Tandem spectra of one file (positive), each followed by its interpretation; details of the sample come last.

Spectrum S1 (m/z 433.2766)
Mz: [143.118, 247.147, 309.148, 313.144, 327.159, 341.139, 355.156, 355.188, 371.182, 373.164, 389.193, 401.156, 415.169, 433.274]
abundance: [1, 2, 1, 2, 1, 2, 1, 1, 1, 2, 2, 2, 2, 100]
Composition C20H42NaO8+; not identified further. This ion alone may not settle the call. Elutes at 411 s.

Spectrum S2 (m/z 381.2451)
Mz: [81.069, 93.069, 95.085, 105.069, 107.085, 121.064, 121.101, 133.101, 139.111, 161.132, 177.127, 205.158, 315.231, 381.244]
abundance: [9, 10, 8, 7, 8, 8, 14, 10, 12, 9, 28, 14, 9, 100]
Candidate ion formulas, none certain: C22H37O3S+ (100% of fragment height). Assuming C22H37O3S+: assigned ions: 315.231 C21H31O2+, 205.158 C14H21O+, 177.127 C12H17O+, 161.132 C12H17+, 139.111 C9H15O+, 133.101 C10H13+, 121.101 C9H13+, 121.064 C8H9O+, 107.085 C8H11+, 105.069 C8H9+, 95.085 C7H11+, 93.069 C7H9+, 81.069 C6H9+. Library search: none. Elutes at 418 s.

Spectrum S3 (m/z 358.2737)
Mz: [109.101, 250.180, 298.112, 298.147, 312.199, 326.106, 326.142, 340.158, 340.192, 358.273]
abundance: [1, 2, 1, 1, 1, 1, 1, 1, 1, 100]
Best ion formula, uncertain: C23H36NO2+. A better scan would help confirm this. Elutes at 423 s.

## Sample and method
Source given for the study: environmental samples
Acquired on: LTQ Orbitrap Elite
Study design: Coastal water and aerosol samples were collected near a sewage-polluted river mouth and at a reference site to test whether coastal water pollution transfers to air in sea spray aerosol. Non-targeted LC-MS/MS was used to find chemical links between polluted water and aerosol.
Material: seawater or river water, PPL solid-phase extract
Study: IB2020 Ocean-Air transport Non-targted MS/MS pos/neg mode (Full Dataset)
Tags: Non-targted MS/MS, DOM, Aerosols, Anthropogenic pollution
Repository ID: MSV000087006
